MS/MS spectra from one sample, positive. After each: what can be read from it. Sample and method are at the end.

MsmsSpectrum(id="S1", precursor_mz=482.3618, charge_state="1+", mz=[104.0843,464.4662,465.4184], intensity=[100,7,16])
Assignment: The ion is C24H53NO6P+. Class: Glycerophospholipids. This scan alone may not settle the call. Elutes at 494 s.

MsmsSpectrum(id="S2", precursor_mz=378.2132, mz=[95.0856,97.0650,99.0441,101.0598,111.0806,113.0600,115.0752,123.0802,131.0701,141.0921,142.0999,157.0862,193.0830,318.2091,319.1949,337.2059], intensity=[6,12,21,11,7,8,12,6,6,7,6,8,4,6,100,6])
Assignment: Tentative composition C17H32NO8+. The call may need more than this one scan. Elutes at 498 s.

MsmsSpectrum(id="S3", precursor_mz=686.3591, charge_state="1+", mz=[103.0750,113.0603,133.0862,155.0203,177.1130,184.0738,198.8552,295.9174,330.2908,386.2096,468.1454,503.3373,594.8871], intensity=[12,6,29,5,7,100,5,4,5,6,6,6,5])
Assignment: Low-mass fragments fit 133.0862 C6H13O3+, 113.0603 C6H9O2+. No formula scored well. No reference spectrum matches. Elutes at 500 s.

MsmsSpectrum(id="S4", precursor_mz=362.2180, charge_state="1+", mz=[91.0539,97.0648,98.0404,99.0442,101.0597,107.0856,109.0652,109.1006,111.0809,113.0600,115.0754,119.0861,123.0805,132.1387,141.0912,157.0861,303.2169,321.2273], intensity=[12,66,11,100,45,11,16,12,30,56,25,18,27,24,21,23,66,18], ann=["C7H7+","C6H9O+","","C5H7O2+","C5H9O2+","C8H11+","C7H9O+","C8H13+","C7H11O+","C6H9O2+","C6H11O2+","C9H11+","C8H11O+","","C8H13O2+","C8H13O3+","C16H31O5+ (loss of CHNO2)",""])
Assignment: The ion is C17H32NO7+. This scan alone may not settle the call. Elutes at 503 s.

MsmsSpectrum(id="S5", precursor_mz=334.1870, charge_state="1+", mz=[91.0544,97.0647,99.0441,101.0599,109.0647,111.0445,113.0601,115.0756,123.0804,131.0706,155.9667,157.0878,169.0872,215.1277,234.9422,263.1864,316.1965,329.6736], intensity=[19,100,66,53,24,21,59,50,28,43,17,24,40,78,15,14,22,16], ann=["C7H7+","C6H9O+","C5H7O2+","C5H9O2+","C7H9O+","C6H7O2+","C6H9O2+","C6H11O2+","C8H11O+","C6H11O3+","","","C9H13O3+ (loss of C6H15NO4)","C11H19O4+ (loss of C4H9NO3)","","C13H27O5+ (loss of C2HNO2)","",""])
Assignment: Tentative composition C15H28NO7+. The call may need more than this one scan. Elutes at 504 s.

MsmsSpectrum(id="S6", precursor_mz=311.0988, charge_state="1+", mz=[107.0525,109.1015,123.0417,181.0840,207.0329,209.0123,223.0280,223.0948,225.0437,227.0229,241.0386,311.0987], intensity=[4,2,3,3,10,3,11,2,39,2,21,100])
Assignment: Likely siloxane background ion. Elutes at 505 s.

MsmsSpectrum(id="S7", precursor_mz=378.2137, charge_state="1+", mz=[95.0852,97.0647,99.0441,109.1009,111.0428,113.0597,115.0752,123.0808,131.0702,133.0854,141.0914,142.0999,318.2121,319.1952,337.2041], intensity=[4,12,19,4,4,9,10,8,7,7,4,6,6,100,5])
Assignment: Low-mass fragments fit 123.0808 C8H11O+, 113.0597 C6H9O2+, 99.0441 C5H7O2+. No formula scored well. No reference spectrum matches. Elutes at 507 s.

MsmsSpectrum(id="S8", precursor_mz=701.3582, mz=[189.0319,241.0635,245.0947,401.2100,402.2137,701.3608], intensity=[5,14,23,100,7,7], ann=["C7H10O4P+","C11H14O4P+","C11H18O4P+","C20H34O6P+","","C35H59O10P2+ precursor"])
Assignment: Tentative composition C35H59O10P2+. Elutes at 511 s.

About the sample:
Organism: Homo sapiens
Acquired on: LTQ Velos ETD
This injection: clinical group: reference population, no known metabolic disease; material: blood plasma; method: LC-MS/MS lipidomics positive mode
Title: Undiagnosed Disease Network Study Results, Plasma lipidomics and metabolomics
